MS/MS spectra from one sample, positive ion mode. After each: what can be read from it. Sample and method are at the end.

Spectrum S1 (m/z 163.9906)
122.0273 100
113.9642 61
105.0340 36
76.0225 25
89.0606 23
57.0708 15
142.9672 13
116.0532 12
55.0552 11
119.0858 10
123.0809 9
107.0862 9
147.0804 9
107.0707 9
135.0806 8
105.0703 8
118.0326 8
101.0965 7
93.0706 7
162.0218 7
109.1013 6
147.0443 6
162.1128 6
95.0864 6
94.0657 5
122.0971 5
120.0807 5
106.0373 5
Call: No confident match or formula. Elutes at 0.8 min.

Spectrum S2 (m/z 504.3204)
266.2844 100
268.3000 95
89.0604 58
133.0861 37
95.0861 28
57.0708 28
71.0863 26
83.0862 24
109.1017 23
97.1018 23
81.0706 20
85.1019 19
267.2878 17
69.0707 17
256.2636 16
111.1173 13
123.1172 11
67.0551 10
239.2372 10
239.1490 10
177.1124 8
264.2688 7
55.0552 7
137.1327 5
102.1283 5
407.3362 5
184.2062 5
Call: The ion is C22H50NO9S+. Class: Organic sulfuric acids and derivatives. This scan alone may not settle the call. Confidence 0.91. Elutes at 0.8 min.
Peak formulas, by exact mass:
  55.0552 C4H7+
  57.0708 C4H9+
  67.0551 C5H7+
  69.0707 C5H9+
  71.0863 C5H11+
  81.0706 C6H9+
  83.0862 C6H11+
  85.1019 C6H13+
  89.0604 C4H9O2+
  95.0861 C7H11+
  97.1018 C7H13+
  109.1017 C8H13+
  111.1173 C8H15+
  123.1172 C9H15+
  133.0861 C6H13O3+
  137.1327 C10H17+
  177.1124 C8H17O4+
  184.2062 C12H26N+
  239.1490 C10H23O6+
  239.2372 C16H31O+
  256.2636 C16H34NO+
  264.2688 C18H34N+
  266.2844 C18H36N+
  268.3000 C18H38N+

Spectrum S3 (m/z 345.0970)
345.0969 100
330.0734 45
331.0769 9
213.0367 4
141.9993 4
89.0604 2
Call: Likely Eupatilin, COc1ccc(-c2cc(=O)c3c(O)c(OC)c(O)cc3o2)cc1OC or a close isomer (C18H16O7, [M+H]+). Class: Flavonoids. Confidence 0.74. Elutes at 0.8 min.
Structure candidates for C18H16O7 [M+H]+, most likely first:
  Eupatilin, COc1ccc(-c2cc(=O)c3c(O)c(OC)c(O)cc3o2)cc1OC, p=0.16
  Cirsilineol, COc1cc(-c2cc(=O)c3c(O)c(OC)c(OC)cc3o2)ccc1O, p=0.04
  none of these, p=0.80
Peak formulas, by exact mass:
  89.0604 C4H9O2+
  330.0734 C17H14O7+•
  345.0969 C18H17O7+ (precursor)

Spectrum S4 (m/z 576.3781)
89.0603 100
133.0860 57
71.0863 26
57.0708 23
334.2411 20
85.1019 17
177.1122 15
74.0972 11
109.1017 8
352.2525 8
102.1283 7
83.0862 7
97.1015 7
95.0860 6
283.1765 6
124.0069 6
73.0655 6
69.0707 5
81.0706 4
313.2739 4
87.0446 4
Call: Tentatively CCCCCCCCCCCCCCOCCOCCOCCOCCOCCOCCOS(=O)(=O)O or a related isomer (C26H54O10S, [M+NH4]+). Class: Organic sulfuric acids and derivatives. Confidence 0.55. Elutes at 0.7 min.
Structure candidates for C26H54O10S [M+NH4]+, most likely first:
  CCCCCCCCCCCCCCOCCOCCOCCOCCOCCOCCOS(=O)(=O)O, p=0.55
  none of these, p=0.45
Peak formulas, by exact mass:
  57.0708 C4H9+
  69.0707 C5H9+
  71.0863 C5H11+
  73.0655 C4H9O+
  81.0706 C6H9+
  83.0862 C6H11+
  85.1019 C6H13+
  87.0446 C4H7O2+
  89.0603 C4H9O2+
  95.0860 C7H11+
  97.1015 C7H13+
  109.1017 C8H13+
  133.0860 C6H13O3+
  177.1122 C8H17O4+
  283.1765 C12H27O7+
  313.2739 C19H37O3+
  352.2525 C17H38NO4S+

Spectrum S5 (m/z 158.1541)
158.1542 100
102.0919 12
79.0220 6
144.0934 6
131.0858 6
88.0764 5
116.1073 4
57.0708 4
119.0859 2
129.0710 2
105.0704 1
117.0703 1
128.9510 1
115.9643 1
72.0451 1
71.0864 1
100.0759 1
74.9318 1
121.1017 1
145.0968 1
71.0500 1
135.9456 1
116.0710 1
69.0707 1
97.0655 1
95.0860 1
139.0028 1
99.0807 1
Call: C9H20NO+; most likely C9H19NO as [M+H]+. No structure assigned. Confidence 0.73. Elutes at 0.9 min.
Peak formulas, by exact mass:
  57.0708 C4H9+ loss of C5H11NO
  69.0707 C5H9+ loss of C4H11NO
  71.0500 C4H7O+ loss of C5H13N
  71.0864 C5H11+ loss of C4H9NO
  72.0451 C3H6NO+ loss of C6H14
  88.0764 C4H10NO+ loss of C5H10
  95.0860 C7H11+ loss of C2H9NO
  99.0807 C6H11O+ loss of C3H9N
  100.0759 C5H10NO+ loss of C4H10
  102.0919 C5H12NO+ loss of C4H8
  116.1073 C6H14NO+ loss of C3H6
  158.1542 C9H20NO+ (precursor)

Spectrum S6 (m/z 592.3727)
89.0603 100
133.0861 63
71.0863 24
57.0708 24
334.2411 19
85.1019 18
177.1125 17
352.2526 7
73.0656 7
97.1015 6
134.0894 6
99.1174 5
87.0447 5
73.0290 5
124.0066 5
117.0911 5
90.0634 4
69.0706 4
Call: Tentatively CCCCCCCCCCCCOCCOCCOCCOCCOCCOCCOCCOS(=O)(=O)O or a related isomer (C26H54O11S, [M+NH4]+). Confidence 0.60. Elutes at 0.7 min.
Structure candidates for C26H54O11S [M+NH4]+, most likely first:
  CCCCCCCCCCCCOCCOCCOCCOCCOCCOCCOCCOS(=O)(=O)O, p=0.60
  none of these, p=0.40
Peak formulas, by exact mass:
  57.0708 C4H9+
  69.0706 C5H9+
  71.0863 C5H11+
  73.0290 C3H5O2+
  73.0656 C4H9O+
  85.1019 C6H13+
  87.0447 C4H7O2+
  89.0603 C4H9O2+
  97.1015 C7H13+
  99.1174 C7H15+
  117.0911 C6H13O2+
  133.0861 C6H13O3+
  177.1125 C8H17O4+
  352.2526 C17H38NO4S+

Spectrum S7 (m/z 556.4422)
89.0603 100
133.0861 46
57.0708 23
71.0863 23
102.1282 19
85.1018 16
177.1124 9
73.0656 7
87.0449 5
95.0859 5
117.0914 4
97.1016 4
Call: Likely Octaethylene glycol monododecyl ether, CCCCCCCCCCCCOCCOCCOCCOCCOCCOCCOCCOCCO or a close isomer (C28H58O9, [M+NH4]+). Class: Organooxygen compounds. Confidence 0.73. Elutes at 0.7 min.
Structure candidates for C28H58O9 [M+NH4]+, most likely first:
  Octaethylene glycol monododecyl ether, CCCCCCCCCCCCOCCOCCOCCOCCOCCOCCOCCOCCO, p=0.73
  none of these, p=0.27
Peak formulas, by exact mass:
  57.0708 C4H9+
  71.0863 C5H11+
  73.0656 C4H9O+
  85.1018 C6H13+
  87.0449 C4H7O2+
  89.0603 C4H9O2+
  95.0859 C7H11+
  97.1016 C7H13+
  117.0914 C6H13O2+
  133.0861 C6H13O3+
  177.1124 C8H17O4+

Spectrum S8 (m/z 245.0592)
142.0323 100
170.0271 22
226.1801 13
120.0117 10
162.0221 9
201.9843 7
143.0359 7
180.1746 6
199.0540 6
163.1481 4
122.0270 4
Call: Best ion formula, uncertain: C9H13N2O4S+. Confidence 0.67. Elutes at 0.8 min.
Peak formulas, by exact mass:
  120.0117 C3H6NO2S+ loss of C6H7NO2
  122.0270 C3H8NO2S+ loss of C6H5NO2
  142.0323 C6H8NOS+ loss of C3H5NO3
  162.0221 C5H8NO3S+ loss of C4H5NO
  170.0271 C7H8NO2S+ loss of C2H5NO2
  199.0540 C8H11N2O2S+ loss of CH2O2

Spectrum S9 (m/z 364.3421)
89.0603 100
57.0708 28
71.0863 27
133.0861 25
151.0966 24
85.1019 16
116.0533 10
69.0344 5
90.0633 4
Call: Tentatively 2-[2-(2-tetradecoxyethoxy)ethoxy]ethanol, CCCCCCCCCCCCCCOCCOCCOCCO or a related isomer (C20H42O4, [M+NH4]+). Class: Organooxygen compounds. Confidence 0.62. Elutes at 0.7 min.
Structure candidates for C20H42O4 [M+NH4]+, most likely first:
  2-[2-(2-tetradecoxyethoxy)ethoxy]ethanol, CCCCCCCCCCCCCCOCCOCCOCCO, p=0.62
  none of these, p=0.38
Peak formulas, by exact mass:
  57.0708 C4H9+
  69.0344 C4H5O+
  71.0863 C5H11+
  85.1019 C6H13+
  151.0966 C6H15O4+

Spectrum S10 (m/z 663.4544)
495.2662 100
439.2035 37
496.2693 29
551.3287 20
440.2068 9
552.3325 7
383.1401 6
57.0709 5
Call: Likely Tris(2,4-di-tert-butylphenyl)phosphate, CC(C)(C)c1ccc(OP(=O)(Oc2ccc(C(C)(C)C)cc2C(C)(C)C)Oc2ccc(C(C)(C)C)cc2C(C)(C)C)c(C(C)(C)C)c1 (C42H63O4P, [M+H]+). Confidence 0.83. Elutes at 0.9 min.
Structure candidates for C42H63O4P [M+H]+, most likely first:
  Tris(2,4-di-tert-butylphenyl)phosphate, CC(C)(C)c1ccc(OP(=O)(Oc2ccc(C(C)(C)C)cc2C(C)(C)C)Oc2ccc(C(C)(C)C)cc2C(C)(C)C)c(C(C)(C)C)c1, p=0.83
  none of these, p=0.17
Peak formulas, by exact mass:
  57.0709 C4H9+ (*C(C)(C)C)
  439.2035 C26H32O4P+
  495.2662 C30H40O4P+ loss of C12H24
  551.3287 C34H48O4P+ loss of C8H16

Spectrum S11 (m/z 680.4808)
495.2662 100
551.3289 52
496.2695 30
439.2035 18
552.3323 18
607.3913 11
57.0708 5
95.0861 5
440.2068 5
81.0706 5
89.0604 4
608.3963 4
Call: Tentatively Tris(2,4-di-tert-butylphenyl)phosphate, CC(C)(C)c1ccc(OP(=O)(Oc2ccc(C(C)(C)C)cc2C(C)(C)C)Oc2ccc(C(C)(C)C)cc2C(C)(C)C)c(C(C)(C)C)c1 or a related isomer (C42H63O4P, [M+NH4]+). Confidence 0.55. Elutes at 0.9 min.
Structure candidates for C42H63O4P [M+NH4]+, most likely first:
  Tris(2,4-di-tert-butylphenyl)phosphate, CC(C)(C)c1ccc(OP(=O)(Oc2ccc(C(C)(C)C)cc2C(C)(C)C)Oc2ccc(C(C)(C)C)cc2C(C)(C)C)c(C(C)(C)C)c1, p=0.14
  tris(3,5-ditert-butylphenyl) phosphate, CC(C)(C)c1cc(OP(=O)(Oc2cc(C(C)(C)C)cc(C(C)(C)C)c2)Oc2cc(C(C)(C)C)cc(C(C)(C)C)c2)cc(C(C)(C)C)c1, p=0.03
  none of these, p=0.83
Peak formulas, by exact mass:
  57.0708 C4H9+
  81.0706 C6H9+
  95.0861 C7H11+
  439.2035 C26H32O4P+
  495.2662 C30H40O4P+ loss of C12H27N
  551.3289 C34H48O4P+ loss of C8H19N
  607.3913 C38H56O4P+ loss of C4H11N

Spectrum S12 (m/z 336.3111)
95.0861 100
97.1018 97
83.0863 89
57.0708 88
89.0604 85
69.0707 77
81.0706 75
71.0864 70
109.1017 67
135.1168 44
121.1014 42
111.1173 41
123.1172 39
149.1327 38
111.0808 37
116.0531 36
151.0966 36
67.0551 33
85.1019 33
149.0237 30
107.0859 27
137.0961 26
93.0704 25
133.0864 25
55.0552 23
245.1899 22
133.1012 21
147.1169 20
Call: C18H42NO4+; most likely C18H38O4 as [M+NH4]+. No structure assigned. Confidence 0.74. Elutes at 0.9 min.
Peak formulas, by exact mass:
  55.0552 C4H7+
  57.0708 C4H9+
  67.0551 C5H7+
  69.0707 C5H9+
  71.0864 C5H11+
  81.0706 C6H9+
  83.0863 C6H11+
  85.1019 C6H13+
  93.0704 C7H9+
  95.0861 C7H11+
  97.1018 C7H13+
  107.0859 C8H11+
  109.1017 C8H13+
  111.0808 C7H11O+
  111.1173 C8H15+
  121.1014 C9H13+
  123.1172 C9H15+
  133.1012 C10H13+
  135.1168 C10H15+
  137.0961 C9H13O+ loss of C9H29NO3
  147.1169 C11H15+ loss of C7H27NO4
  149.1327 C11H17+ loss of C7H25NO4
  151.0966 C6H15O4+ loss of C12H27N

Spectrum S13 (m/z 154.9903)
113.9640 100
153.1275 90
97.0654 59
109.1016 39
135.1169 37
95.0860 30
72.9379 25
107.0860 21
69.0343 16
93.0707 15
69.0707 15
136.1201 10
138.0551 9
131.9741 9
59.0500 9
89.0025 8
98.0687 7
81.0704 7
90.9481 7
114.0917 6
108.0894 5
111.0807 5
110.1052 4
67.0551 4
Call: No annotation. Elutes at 0.8 min.

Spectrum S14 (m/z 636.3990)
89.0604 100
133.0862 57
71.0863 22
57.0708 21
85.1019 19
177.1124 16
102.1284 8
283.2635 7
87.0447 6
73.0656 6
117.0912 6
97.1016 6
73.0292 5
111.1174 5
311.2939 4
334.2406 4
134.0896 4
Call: C28H62NO12S+; most likely C28H58O12S as [M+NH4]+. No structure assigned. Confidence 0.80. Elutes at 0.8 min.
Structure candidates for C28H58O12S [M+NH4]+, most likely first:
  CCCCCCCCCCCCOCCOCCOCCOCCOCCOCCOCCOCCOS(=O)(=O)O, p=0.50
  none of these, p=0.50
Peak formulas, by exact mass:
  57.0708 C4H9+
  71.0863 C5H11+
  73.0292 C3H5O2+
  73.0656 C4H9O+
  85.1019 C6H13+
  87.0447 C4H7O2+
  89.0604 C4H9O2+
  97.1016 C7H13+
  111.1174 C8H15+
  117.0912 C6H13O2+
  133.0862 C6H13O3+
  177.1124 C8H17O4+
  283.2635 C18H35O2+

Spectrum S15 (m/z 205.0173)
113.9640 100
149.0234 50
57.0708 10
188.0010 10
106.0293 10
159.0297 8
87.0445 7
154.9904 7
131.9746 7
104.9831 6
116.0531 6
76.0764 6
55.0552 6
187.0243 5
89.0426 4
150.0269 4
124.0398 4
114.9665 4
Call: Small ions: 159.0297 C6H7O5+, 87.0445 C4H7O2+. Elutes at 0.8 min.

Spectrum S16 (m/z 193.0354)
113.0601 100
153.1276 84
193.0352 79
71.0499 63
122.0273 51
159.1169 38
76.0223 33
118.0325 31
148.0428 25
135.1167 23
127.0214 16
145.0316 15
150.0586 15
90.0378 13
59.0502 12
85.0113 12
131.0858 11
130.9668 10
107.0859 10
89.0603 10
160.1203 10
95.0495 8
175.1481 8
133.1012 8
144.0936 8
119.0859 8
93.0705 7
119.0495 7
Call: Precursor loses CH4S to 145.0316. Small ions: 89.0603 C4H9O2+. Elutes at 0.8 min.

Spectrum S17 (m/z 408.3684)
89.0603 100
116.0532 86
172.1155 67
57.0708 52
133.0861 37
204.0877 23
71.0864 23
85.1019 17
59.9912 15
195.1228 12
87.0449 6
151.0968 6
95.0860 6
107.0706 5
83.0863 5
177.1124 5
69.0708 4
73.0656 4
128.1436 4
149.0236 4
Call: C22H50NO5+; most likely C22H46O5 as [M+NH4]+. No structure assigned. Confidence 0.75. Elutes at 0.7 min.
Structure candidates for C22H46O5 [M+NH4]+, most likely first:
  2-[2-[2-(2-tetradecoxyethoxy)ethoxy]ethoxy]ethanol, CCCCCCCCCCCCCCOCCOCCOCCOCCO, p=0.38
  1-[2-[2-[2-(2-butoxyethoxy)ethoxy]ethoxy]ethoxy]decane, CCCCCCCCCCOCCOCCOCCOCCOCCCC, p=0.05
  2-[2-[2-(2-tetradecan-6-yloxyethoxy)ethoxy]ethoxy]ethanol, CCCCCCCCC(CCCCC)OCCOCCOCCOCCO, p=0.04
  1-[2-[2-(2-hydroxyethoxy)ethoxy]ethoxy]hexadecan-2-ol, CCCCCCCCCCCCCCC(O)COCCOCCOCCO, p=0.03
  none of these, p=0.50
Peak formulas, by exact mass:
  57.0708 C4H9+
  69.0708 C5H9+
  71.0864 C5H11+
  73.0656 C4H9O+
  83.0863 C6H11+
  85.1019 C6H13+
  87.0449 C4H7O2+
  95.0860 C7H11+
  107.0706 C4H11O3+
  151.0968 C6H15O4+
  195.1228 C8H19O5+

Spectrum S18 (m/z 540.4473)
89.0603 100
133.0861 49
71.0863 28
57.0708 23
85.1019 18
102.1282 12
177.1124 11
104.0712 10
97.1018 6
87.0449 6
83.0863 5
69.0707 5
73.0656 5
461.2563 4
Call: Tentatively CCCCCCCCCCCCCCOCCOCCOCCOCCOCCOCCOCCO or a related isomer (C28H58O8, [M+NH4]+). Confidence 0.51. Elutes at 0.7 min.
Structure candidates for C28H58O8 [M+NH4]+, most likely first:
  CCCCCCCCCCCCCCOCCOCCOCCOCCOCCOCCOCCO, p=0.51
  none of these, p=0.49
Peak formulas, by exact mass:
  57.0708 C4H9+
  69.0707 C5H9+
  71.0863 C5H11+
  73.0656 C4H9O+
  83.0863 C6H11+
  85.1019 C6H13+
  87.0449 C4H7O2+
  97.1018 C7H13+

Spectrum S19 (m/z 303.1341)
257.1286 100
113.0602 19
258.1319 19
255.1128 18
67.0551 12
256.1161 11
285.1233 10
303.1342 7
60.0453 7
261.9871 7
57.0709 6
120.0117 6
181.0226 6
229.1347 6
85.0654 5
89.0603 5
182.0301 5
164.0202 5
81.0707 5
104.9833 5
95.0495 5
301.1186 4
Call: C16H19N2O4+; most likely C16H18N2O4 as [M+H]+. No structure assigned. Confidence 0.81. Elutes at 0.8 min.
Peak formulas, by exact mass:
  57.0709 C4H9+
  60.0453 C2H6NO+
  67.0551 C5H7+
  81.0707 C6H9+
  85.0654 C5H9O+
  95.0495 C6H7O+
  113.0602 C6H9O2+ loss of C10H10N2O2
  229.1347 C14H17N2O+ loss of C2H2O3
  255.1128 C15H15N2O2+ loss of CH4O2
  257.1286 C15H17N2O2+ loss of CH2O2
  285.1233 C16H17N2O3+ loss of H2O
  303.1342 C16H19N2O4+ (precursor)

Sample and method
Source: Streptomyces nojiriensis
MS platform: Q Exactive HF
Material: culture extract
Genotype: wild type
Genome: CP071139
Strain: JCM 3382
Project: LC-MS/MS analaysis of Streptomyces nojiriensis JCM 3382 for secondary metabolite screening
